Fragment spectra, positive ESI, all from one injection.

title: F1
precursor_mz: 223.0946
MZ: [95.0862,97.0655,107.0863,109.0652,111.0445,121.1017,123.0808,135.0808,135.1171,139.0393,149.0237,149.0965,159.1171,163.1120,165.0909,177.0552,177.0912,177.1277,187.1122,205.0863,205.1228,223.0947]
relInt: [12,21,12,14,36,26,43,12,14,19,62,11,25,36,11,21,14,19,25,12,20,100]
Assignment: Ion formula probably C10H16NaO4+. (p = 0.55). Eluted at 654 s.
Peaks: 95.0862 C7H11+; 97.0655 C6H9O+; 107.0863 C8H11+; 109.0652 C7H9O+; 111.0445 C6H7O2+; 121.1017 C9H13+; 135.0808 C9H11O+ (CH5NaO3 lost); 139.0393 C7H7O3+ (C3H9NaO lost); 149.0965 C10H13O+ (H3NaO3 lost); 223.0947 C10H16NaO4+ precursor

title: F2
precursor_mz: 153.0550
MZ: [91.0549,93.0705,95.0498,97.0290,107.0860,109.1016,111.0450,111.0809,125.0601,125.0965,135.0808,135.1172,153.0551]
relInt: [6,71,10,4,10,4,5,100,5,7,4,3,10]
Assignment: Ion formula C8H9O3+; adduct and structure open. Eluted at 655 s.

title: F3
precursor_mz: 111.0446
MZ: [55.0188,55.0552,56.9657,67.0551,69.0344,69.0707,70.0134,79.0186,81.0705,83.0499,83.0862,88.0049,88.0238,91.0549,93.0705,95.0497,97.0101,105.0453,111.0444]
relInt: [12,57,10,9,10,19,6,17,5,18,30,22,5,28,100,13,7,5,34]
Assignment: Likely formula C6H6O2 ([M+H]+, ion C6H7O2+). Eluted at 656 s.

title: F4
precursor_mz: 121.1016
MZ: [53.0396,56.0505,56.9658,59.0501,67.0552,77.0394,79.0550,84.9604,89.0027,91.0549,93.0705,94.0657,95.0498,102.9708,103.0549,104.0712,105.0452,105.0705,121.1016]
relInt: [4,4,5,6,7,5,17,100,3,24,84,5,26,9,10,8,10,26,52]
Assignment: Ion formula C9H13+; adduct and structure open. (p = 1.00). Eluted at 656 s.
Ranked candidates for C9H14O [M+H-H2O]+: 2-methylocta-3,5,7-trien-2-ol, C=CC=CC=CC(C)(C)O 13%; nona-3,5,7-trien-2-ol, CC=CC=CC=CC(C)O 9%; 2,6-dimethylhept-5-en-3-yn-2-ol, CC(C)=CC#CC(C)(C)O 4%; other 74%
Peaks: 67.0552 C5H7+ (C4H6 lost); 77.0394 C6H5+ (C3H8 lost); 79.0550 C6H7+ (C3H6 lost); 91.0549 C7H7+ (C2H6 lost); 93.0705 C7H9+ (C2H4 lost); 105.0705 C8H9+ (CH4 lost); 121.1016 C9H13+ precursor

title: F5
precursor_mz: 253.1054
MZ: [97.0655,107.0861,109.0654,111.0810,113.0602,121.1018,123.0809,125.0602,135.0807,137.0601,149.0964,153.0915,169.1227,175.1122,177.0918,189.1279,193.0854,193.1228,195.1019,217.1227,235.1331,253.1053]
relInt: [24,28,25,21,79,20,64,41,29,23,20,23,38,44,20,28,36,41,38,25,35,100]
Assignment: Likely formula C11H18O5 ([M+Na]+, ion C11H18NaO5+). (p = 0.80). Eluted at 656 s.
Peaks: 97.0655 C6H9O+; 107.0861 C8H11+; 109.0654 C7H9O+; 111.0810 C7H11O+; 113.0602 C6H9O2+; 121.1018 C9H13+; 125.0602 C7H9O2+; 135.0807 C9H11O+; 137.0601 C8H9O2+; 149.0964 C10H13O+; 153.0915 C9H13O2+; 169.1227 C10H17O2+ (CHNaO3 lost); 177.0918 C11H13O2+ (H5NaO3 lost); 193.0854 C9H14NaO3+ (C2H4O2 lost); 195.1019 C11H15O3+ (H3NaO2 lost); 253.1053 C11H18NaO5+ precursor

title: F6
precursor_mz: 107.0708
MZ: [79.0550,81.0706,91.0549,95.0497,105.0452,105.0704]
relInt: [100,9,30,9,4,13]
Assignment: Ion formula C4H11O3+; adduct and structure open. This scan alone may not settle the call. Some main peaks are unassigned, so the spectrum may be mixed. Eluted at 657 s.

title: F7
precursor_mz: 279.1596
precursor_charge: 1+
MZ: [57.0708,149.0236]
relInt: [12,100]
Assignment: Tentatively Dibutyl phthalate, CCCCOC(=O)c1ccccc1C(=O)OCCCC or a related isomer (C16H22O4, [M+H]+). Likely class: Benzene and substituted derivatives. (p = 0.55). Eluted at 658 s.
Ranked candidates for C16H22O4 [M+H]+: Dibutyl phthalate, CCCCOC(=O)c1ccccc1C(=O)OCCCC 55%; Diisobutyl phthalate, CC(C)COC(=O)c1ccccc1C(=O)OCC(C)C 11%; other 34%
Peaks: 57.0708 C4H9+; 149.0236 C8H5O3+

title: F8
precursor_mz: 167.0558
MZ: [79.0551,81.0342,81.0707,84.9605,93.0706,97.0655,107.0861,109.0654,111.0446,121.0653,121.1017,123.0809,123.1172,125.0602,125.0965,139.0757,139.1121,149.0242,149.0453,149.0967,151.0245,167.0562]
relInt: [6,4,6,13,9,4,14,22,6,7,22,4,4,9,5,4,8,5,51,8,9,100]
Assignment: Reads as siloxane background ion. This scan alone may not settle the call. (p = 0.93). Eluted at 658 s.

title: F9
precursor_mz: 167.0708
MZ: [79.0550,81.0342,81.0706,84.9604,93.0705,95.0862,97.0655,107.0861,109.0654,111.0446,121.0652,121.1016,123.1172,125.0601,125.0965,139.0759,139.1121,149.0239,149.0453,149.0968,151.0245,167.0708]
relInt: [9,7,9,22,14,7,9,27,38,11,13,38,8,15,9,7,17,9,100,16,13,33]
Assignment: Likely formula C9H10O3 ([M+H]+, ion C9H11O3+). Eluted at 659 s.

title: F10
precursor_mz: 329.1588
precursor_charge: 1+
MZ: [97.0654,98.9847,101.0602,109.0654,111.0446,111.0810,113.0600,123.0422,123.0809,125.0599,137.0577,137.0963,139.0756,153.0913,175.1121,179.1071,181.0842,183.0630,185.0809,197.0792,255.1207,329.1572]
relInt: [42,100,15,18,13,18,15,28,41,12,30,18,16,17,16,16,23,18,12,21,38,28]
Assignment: Ion formula probably C16H25O7+. This spectrum alone may not be enough to confirm it. (p = 0.62). Eluted at 659 s.
Ranked candidates for C16H24O7 [M+H]+: Rhododendrin, CC(CCc1ccc(O)cc1)OC1OC(CO)C(O)C(O)C1O 20%; CC(O)CCc1ccc(OC2OC(CO)C(O)C(O)C2O)cc1 5%; other 75%
Peaks: 97.0654 C6H9O+; 101.0602 C5H9O2+; 109.0654 C7H9O+; 111.0446 C6H7O2+; 111.0810 C7H11O+; 113.0600 C6H9O2+; 125.0599 C7H9O2+; 137.0963 C9H13O+; 139.0756 C8H11O2+; 153.0913 C9H13O2+; 175.1121 C12H15O+; 179.1071 C11H15O2+

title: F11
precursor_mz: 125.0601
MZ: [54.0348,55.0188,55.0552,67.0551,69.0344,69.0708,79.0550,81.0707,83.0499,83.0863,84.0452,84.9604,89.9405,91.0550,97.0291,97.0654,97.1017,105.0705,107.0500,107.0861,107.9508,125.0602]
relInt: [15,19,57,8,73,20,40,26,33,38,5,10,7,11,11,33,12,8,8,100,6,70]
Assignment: Likely formula C7H8O2 ([M+H]+, ion C7H9O2+). (p = 0.73). Eluted at 661 s.
Peaks: 55.0188 C3H3O+ (C4H6O lost); 55.0552 C4H7+ (C3H2O2 lost); 67.0551 C5H7+ (C2H2O2 lost); 69.0344 C4H5O+ (C3H4O lost); 69.0708 C5H9+ (C2O2 lost); 79.0550 C6H7+ (CH2O2 lost); 81.0707 C6H9+ (CO2 lost); 83.0499 C5H7O+ (C2H2O lost); 97.0291 C5H5O2+ (C2H4 lost); 97.0654 C6H9O+ (CO lost); 107.0500 C7H7O+ (H2O lost); 125.0602 C7H9O2+ precursor

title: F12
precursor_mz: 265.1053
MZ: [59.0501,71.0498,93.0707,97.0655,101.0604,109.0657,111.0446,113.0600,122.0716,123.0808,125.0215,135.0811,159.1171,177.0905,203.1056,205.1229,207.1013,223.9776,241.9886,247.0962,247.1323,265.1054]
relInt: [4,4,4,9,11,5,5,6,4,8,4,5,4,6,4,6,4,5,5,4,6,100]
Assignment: Ion formula probably C12H18NaO5+. (p = 0.84). Eluted at 662 s.
Peaks: 59.0501 C3H7O+; 71.0498 C4H7O+; 93.0707 C7H9+; 97.0655 C6H9O+; 101.0604 C5H9O2+; 109.0657 C7H9O+; 111.0446 C6H7O2+; 113.0600 C6H9O2+; 125.0215 C4H6NaO3+; 135.0811 C9H11O+; 177.0905 C9H14NaO2+ (C3H4O3 lost); 203.1056 C11H16NaO2+ (CH2O3 lost); 207.1013 C10H16NaO3+ (C2H2O2 lost); 247.0962 C12H16NaO4+ (H2O lost); 265.1054 C12H18NaO5+ precursor

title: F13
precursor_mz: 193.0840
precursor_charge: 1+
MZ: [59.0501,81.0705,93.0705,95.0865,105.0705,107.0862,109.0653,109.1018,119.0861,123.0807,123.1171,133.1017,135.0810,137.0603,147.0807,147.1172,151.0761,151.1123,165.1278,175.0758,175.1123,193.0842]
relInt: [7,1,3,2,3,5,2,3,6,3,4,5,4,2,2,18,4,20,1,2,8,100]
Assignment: Ion formula probably C9H14NaO3+. Another ion of the same compound would help confirm this. Eluted at 663 s.

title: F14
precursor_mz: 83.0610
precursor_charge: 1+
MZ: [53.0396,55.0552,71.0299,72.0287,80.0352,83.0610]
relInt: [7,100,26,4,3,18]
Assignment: Likely formula C4H6N2 ([M+H]+, ion C4H7N2+). Eluted at 663 s.

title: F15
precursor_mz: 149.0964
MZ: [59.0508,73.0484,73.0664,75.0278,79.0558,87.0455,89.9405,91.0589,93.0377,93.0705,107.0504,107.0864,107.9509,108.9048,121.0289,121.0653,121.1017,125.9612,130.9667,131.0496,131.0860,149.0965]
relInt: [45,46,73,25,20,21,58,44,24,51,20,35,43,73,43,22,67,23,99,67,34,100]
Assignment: Ion formula C10H13O+; adduct and structure open. This scan alone may not settle the call. Eluted at 665 s.

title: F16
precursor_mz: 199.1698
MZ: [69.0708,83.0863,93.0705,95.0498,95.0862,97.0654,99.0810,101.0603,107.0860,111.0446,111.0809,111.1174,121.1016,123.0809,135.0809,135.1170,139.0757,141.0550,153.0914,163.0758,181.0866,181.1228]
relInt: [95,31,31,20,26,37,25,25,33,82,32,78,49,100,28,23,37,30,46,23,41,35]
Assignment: [M+H]+ of C12H22O2; best candidate, uncertain: 5-Dodecanolide, CCCCCCCC1CCCC(=O)O1. Likely class: Lactones. (p = 0.57). Eluted at 666 s.
Ranked candidates for C12H22O2 [M+H]+: 5-Dodecanolide, CCCCCCCC1CCCC(=O)O1 57%; 3-hexyl-5-prop-2-enyldioxolane, C=CCC1CC(CCCCCC)OO1 5%; other 38%
Peaks: 69.0708 C5H9+; 83.0863 C6H11+; 93.0705 C7H9+; 95.0498 C6H7O+; 95.0862 C7H11+; 97.0654 C6H9O+; 99.0810 C6H11O+; 101.0603 C5H9O2+ (C7H14 lost); 107.0860 C8H11+ (C4H12O2 lost); 111.0809 C7H11O+ (C5H12O lost); 111.1174 C8H15+ (C4H8O2 lost); 121.1016 C9H13+ (C3H10O2 lost); 135.1170 C10H15+ (C2H8O2 lost)

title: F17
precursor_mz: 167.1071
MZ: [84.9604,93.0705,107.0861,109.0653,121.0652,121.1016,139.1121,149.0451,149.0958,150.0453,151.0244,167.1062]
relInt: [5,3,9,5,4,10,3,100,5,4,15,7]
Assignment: Likely formula C10H14O2 ([M+H]+, ion C10H15O2+). Eluted at 667 s.

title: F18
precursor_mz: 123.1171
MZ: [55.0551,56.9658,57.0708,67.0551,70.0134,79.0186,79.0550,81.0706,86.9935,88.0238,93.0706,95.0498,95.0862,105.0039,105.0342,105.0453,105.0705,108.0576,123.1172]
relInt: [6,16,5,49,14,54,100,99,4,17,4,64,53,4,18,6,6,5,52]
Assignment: Ion formula C9H15+; adduct and structure open. This scan alone may not settle the call. (p = 0.98). Eluted at 668 s.
Peaks: 55.0551 C4H7+ (C5H8 lost); 57.0708 C4H9+ (C5H6 lost); 67.0551 C5H7+ (C4H8 lost); 79.0550 C6H7+ (C3H8 lost); 81.0706 C6H9+ (C3H6 lost); 93.0706 C7H9+ (C2H6 lost); 95.0862 C7H11+ (C2H4 lost); 123.1172 C9H15+ precursor

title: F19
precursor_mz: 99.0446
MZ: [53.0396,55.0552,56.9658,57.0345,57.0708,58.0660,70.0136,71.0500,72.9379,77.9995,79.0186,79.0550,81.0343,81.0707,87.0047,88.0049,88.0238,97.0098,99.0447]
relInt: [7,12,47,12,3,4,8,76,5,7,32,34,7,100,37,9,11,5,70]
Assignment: Ion formula probably C5H7O2+. Eluted at 668 s.

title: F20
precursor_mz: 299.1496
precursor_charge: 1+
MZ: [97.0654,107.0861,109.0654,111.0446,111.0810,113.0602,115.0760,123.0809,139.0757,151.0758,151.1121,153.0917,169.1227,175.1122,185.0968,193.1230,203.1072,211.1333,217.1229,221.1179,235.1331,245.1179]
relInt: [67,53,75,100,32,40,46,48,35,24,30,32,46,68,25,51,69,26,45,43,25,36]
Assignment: Likely formula C15H22O6 ([M+H]+, ion C15H23O6+). (p = 0.88). Eluted at 671 s.
Peaks: 97.0654 C6H9O+; 107.0861 C8H11+; 109.0654 C7H9O+; 111.0446 C6H7O2+; 111.0810 C7H11O+; 113.0602 C6H9O2+; 115.0760 C6H11O2+; 139.0757 C8H11O2+; 151.0758 C9H11O2+; 151.1121 C10H15O+; 153.0917 C9H13O2+; 169.1227 C10H17O2+; 175.1122 C12H15O+; 185.0968 C13H13O+; 193.1230 C12H17O2+; 203.1072 C13H15O2+ (C2H8O4 lost); 211.1333 C12H19O3+ (C3H4O3 lost); 217.1229 C14H17O2+ (CH6O4 lost); 221.1179 C13H17O3+ (C2H6O3 lost); 235.1331 C14H19O3+ (CH2O2 + H2O lost); 245.1179 C15H17O3+ (3 H2O lost)

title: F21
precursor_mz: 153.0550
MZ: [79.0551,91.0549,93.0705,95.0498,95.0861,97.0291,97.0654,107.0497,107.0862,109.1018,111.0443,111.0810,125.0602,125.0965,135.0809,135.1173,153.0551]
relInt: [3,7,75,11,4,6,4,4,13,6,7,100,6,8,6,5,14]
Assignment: Ion formula C8H9O3+; adduct and structure open. Eluted at 671 s.

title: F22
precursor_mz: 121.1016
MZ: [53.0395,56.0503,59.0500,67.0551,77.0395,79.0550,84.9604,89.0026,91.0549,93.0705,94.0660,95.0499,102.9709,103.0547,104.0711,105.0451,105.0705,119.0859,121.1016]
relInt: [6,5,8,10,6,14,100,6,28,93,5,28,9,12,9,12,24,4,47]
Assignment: Ion formula C9H13+; adduct and structure open. (p = 1.00). Eluted at 672 s.
Ranked candidates for C9H14O [M+H-H2O]+: 2-methylocta-3,5,7-trien-2-ol, C=CC=CC=CC(C)(C)O 6%; nona-3,5,7-trien-2-ol, CC=CC=CC=CC(C)O 6%; 2,6-dimethylhept-5-en-3-yn-2-ol, CC(C)=CC#CC(C)(C)O 4%; other 84%
Peaks: 53.0395 C4H5+ (C5H8 lost); 67.0551 C5H7+ (C4H6 lost); 77.0395 C6H5+ (C3H8 lost); 79.0550 C6H7+ (C3H6 lost); 91.0549 C7H7+ (C2H6 lost); 93.0705 C7H9+ (C2H4 lost); 105.0705 C8H9+ (CH4 lost); 121.1016 C9H13+ precursor

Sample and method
Source given for the study: C57BL/6
Acquired on: Q-Exactive
Study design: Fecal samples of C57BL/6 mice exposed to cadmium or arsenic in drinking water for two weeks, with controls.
This injection: method: nanoLC Q-Exactive positive DDA
Study: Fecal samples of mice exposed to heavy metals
